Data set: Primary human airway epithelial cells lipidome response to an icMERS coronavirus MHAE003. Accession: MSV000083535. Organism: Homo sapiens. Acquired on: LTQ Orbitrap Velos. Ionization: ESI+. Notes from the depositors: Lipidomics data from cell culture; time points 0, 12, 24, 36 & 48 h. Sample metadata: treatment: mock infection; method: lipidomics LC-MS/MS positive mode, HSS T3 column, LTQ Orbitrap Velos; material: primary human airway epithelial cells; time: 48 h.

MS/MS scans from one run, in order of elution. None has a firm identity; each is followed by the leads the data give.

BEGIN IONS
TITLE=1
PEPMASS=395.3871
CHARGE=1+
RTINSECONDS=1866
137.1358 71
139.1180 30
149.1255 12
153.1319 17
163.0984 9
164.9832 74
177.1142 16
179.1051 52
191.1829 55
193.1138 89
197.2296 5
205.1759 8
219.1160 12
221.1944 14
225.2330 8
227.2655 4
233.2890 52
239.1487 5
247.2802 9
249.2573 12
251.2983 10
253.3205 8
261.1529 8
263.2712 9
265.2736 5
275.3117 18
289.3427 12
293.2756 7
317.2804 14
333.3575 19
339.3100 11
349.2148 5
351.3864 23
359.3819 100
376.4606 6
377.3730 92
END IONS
Best ion formula, uncertain: C26H51O2+. Much of the strong signal is not assigned to this ion.

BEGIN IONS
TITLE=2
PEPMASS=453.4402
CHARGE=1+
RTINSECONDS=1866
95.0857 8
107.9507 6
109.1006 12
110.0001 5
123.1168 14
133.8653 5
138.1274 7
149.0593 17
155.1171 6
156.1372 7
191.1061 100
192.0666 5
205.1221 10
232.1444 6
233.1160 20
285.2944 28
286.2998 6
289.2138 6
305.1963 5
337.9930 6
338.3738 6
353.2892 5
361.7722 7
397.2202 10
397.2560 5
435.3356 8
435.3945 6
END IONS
Tentative formulas, best first: C28H57N2O2+ (55% of fragment height). By mass alone: 138.1274 C9H16N+, 123.1168 C9H15+, 109.1006 C8H13+, 95.0857 C7H11+.

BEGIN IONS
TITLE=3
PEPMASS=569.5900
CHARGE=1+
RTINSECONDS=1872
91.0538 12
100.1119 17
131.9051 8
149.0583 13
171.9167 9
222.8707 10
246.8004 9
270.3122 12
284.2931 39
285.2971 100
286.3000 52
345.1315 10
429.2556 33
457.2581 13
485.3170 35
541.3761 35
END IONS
The ion at 285.2971 would be the monomer if this is a proton-bound dimer. By mass alone: 100.1119 C6H14N+, 91.0538 C7H7+.

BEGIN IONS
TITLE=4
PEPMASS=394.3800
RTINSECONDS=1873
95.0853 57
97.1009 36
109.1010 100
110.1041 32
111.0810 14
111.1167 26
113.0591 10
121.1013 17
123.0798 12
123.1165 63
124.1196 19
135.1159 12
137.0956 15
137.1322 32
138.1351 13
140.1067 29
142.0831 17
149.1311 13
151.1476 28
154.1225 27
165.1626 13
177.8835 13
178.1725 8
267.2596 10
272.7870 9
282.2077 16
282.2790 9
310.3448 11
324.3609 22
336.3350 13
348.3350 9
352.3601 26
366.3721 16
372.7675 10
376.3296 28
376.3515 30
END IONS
By mass alone: 151.1476 C11H19+, 137.1322 C10H17+, 135.1159 C10H15+, 123.1165 C9H15+, 121.1013 C9H13+, 111.1167 C8H15+, 111.0810 C7H11O+, 109.1010 C8H13+, 97.1009 C7H13+, 95.0853 C7H11+.

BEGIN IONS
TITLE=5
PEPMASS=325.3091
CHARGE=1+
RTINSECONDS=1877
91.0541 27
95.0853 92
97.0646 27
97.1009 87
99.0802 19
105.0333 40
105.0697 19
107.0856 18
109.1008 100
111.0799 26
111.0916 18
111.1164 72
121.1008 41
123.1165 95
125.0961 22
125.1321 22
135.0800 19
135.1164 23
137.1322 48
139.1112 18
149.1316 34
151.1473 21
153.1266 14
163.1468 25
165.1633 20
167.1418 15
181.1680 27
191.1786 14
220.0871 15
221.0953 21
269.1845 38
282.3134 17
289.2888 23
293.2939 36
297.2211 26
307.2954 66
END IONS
Likely formula C21H40O2 ([M+H]+, ion C21H41O2+). (p = 0.84).
Fragment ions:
- m/z 289.2888 C21H37+ loss of 2 H2O
- m/z 167.1418 C11H19O+
- m/z 165.1633 C12H21+
- m/z 163.1468 C12H19+
- m/z 153.1266 C10H17O+
- m/z 151.1473 C11H19+
- m/z 149.1316 C11H17+
- m/z 139.1112 C9H15O+
- m/z 137.1322 C10H17+
- m/z 135.1164 C10H15+
- m/z 125.1321 C9H17+
- m/z 125.0961 C8H13O+
- m/z 123.1165 C9H15+
- m/z 121.1008 C9H13+
- m/z 111.1164 C8H15+
- m/z 111.0799 C7H11O+
- m/z 109.1008 C8H13+
- m/z 107.0856 C8H11+
- m/z 105.0697 C8H9+
- m/z 99.0802 C6H11O+
- m/z 97.1009 C7H13+
- m/z 97.0646 C6H9O+
- m/z 95.0853 C7H11+
- m/z 91.0541 C7H7+

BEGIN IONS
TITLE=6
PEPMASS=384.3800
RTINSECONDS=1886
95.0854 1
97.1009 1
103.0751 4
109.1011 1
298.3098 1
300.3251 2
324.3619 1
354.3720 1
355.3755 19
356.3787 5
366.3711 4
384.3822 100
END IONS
Best ion formula, uncertain: C24H50NO2+.

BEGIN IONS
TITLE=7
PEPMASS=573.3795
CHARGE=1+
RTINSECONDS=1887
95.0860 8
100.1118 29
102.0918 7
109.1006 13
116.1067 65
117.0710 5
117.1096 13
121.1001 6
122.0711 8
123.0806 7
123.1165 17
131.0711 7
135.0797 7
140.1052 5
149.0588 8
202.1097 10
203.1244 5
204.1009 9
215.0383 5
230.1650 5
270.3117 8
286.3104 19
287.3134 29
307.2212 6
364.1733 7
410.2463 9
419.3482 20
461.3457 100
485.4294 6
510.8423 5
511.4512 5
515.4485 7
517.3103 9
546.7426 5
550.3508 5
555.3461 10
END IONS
By mass alone: 123.1165 C9H15+, 123.0806 C8H11O+, 109.1006 C8H13+, 102.0918 C5H12NO+, 100.1118 C6H14N+, 95.0860 C7H11+.

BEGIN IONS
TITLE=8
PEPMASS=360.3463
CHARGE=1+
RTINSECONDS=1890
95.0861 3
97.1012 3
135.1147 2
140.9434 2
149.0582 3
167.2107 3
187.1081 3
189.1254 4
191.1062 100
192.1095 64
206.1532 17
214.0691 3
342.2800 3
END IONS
Best ion formula, uncertain: C21H46NO3+. This scan alone may not settle the call.

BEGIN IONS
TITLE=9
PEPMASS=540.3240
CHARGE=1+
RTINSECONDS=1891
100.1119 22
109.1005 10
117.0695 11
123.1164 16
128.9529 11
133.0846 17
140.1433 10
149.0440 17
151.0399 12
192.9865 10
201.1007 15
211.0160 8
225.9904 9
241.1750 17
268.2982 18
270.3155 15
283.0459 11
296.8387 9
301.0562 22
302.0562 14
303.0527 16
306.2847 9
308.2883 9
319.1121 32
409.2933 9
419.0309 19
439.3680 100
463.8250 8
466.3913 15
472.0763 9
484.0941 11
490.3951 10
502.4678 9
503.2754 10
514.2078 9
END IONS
By mass alone: 140.1433 C9H18N+, 123.1164 C9H15+, 117.0695 C9H9+, 109.1005 C8H13+, 100.1119 C6H14N+.

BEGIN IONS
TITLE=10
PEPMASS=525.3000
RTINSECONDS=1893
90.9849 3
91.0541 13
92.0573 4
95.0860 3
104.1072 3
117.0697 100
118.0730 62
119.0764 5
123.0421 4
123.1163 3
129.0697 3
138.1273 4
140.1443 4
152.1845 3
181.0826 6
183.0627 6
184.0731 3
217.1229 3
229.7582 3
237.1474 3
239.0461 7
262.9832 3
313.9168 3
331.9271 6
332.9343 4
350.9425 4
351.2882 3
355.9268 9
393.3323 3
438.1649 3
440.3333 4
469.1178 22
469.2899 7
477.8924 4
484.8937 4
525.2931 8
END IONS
By mass alone: 117.0697 C9H9+, 91.0541 C7H7+.

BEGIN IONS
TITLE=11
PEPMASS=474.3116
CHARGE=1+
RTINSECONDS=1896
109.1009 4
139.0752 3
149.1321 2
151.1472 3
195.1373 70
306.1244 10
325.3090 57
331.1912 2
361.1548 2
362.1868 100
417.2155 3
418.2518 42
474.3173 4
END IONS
Tentative formulas, best first: C28H45NO3P+ (91% of fragment height). Precursor loses C4H8 to 418.2518.

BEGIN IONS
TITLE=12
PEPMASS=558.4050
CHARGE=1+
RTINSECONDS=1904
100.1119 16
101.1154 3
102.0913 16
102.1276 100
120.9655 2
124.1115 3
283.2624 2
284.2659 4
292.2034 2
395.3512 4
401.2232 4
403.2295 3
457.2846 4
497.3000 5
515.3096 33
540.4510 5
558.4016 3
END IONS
By mass alone: 102.1276 C6H16N+, 100.1119 C6H14N+.

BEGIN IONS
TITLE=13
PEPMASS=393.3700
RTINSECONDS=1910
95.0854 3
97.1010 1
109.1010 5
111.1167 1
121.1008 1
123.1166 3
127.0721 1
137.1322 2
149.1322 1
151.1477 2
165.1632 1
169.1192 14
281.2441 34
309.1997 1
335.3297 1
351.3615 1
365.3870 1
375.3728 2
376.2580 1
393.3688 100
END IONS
By mass alone: 151.1477 C11H19+, 137.1322 C10H17+, 123.1166 C9H15+, 109.1010 C8H13+, 95.0854 C7H11+.

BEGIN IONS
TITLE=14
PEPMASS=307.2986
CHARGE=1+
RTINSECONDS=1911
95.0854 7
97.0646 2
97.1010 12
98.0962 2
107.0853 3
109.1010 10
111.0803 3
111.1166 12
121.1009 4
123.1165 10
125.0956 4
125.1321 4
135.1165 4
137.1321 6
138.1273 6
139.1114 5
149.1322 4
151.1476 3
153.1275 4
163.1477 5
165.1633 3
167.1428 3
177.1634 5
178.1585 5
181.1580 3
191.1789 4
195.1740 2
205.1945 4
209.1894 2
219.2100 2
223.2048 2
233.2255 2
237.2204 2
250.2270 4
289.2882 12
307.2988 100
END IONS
Composition C21H39O+; not identified further. (p = 1.00).
Fragment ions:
- m/z 307.2988 precursor
- m/z 289.2882 C21H37+ loss of H2O
- m/z 237.2204 C16H29O+ loss of C5H10
- m/z 233.2255 C17H29+ loss of C4H10O
- m/z 223.2048 C15H27O+ loss of C6H12
- m/z 219.2100 C16H27+ loss of C5H12O
- m/z 209.1894 C14H25O+ loss of C7H14
- m/z 205.1945 C15H25+
- m/z 195.1740 C13H23O+
- m/z 191.1789 C14H23+
- m/z 181.1580 C12H21O+
- m/z 177.1634 C13H21+
- m/z 167.1428 C11H19O+
- m/z 165.1633 C12H21+
- m/z 163.1477 C12H19+
- m/z 153.1275 C10H17O+
- m/z 151.1476 C11H19+
- m/z 149.1322 C11H17+
- m/z 139.1114 C9H15O+
- m/z 137.1321 C10H17+
- m/z 135.1165 C10H15+
- m/z 125.1321 C9H17+
- m/z 125.0956 C8H13O+
- m/z 123.1165 C9H15+
- m/z 121.1009 C9H13+
- m/z 111.1166 C8H15+
- m/z 111.0803 C7H11O+
- m/z 109.1010 C8H13+
- m/z 107.0853 C8H11+
- m/z 97.1010 C7H13+
- m/z 97.0646 C6H9O+
- m/z 95.0854 C7H11+

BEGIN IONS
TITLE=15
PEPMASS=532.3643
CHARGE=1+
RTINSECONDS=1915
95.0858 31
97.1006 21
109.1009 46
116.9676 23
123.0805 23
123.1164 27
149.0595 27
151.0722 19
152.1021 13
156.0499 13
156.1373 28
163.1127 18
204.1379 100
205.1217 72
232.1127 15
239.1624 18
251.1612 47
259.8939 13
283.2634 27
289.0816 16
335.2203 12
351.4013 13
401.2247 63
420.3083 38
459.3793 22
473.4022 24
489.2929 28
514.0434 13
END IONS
By mass alone: 123.1164 C9H15+, 123.0805 C8H11O+, 109.1009 C8H13+, 97.1006 C7H13+, 95.0858 C7H11+.

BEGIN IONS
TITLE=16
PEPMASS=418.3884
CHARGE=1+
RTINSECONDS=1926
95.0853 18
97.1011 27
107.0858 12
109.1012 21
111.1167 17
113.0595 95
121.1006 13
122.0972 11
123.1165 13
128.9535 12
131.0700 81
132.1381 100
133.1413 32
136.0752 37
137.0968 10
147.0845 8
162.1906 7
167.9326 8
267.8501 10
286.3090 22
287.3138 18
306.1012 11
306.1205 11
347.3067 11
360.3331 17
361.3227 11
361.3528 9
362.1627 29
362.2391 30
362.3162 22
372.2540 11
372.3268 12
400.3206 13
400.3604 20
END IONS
Tentative formulas, best first: C24H52NO4+ (61% of fragment height). By mass alone: 137.0968 C9H13O+, 132.1381 C7H18NO+, 123.1165 C9H15+, 122.0972 C8H12N+, 121.1006 C9H13+, 111.1167 C8H15+, 109.1012 C8H13+, 107.0858 C8H11+, 97.1011 C7H13+, 95.0853 C7H11+.
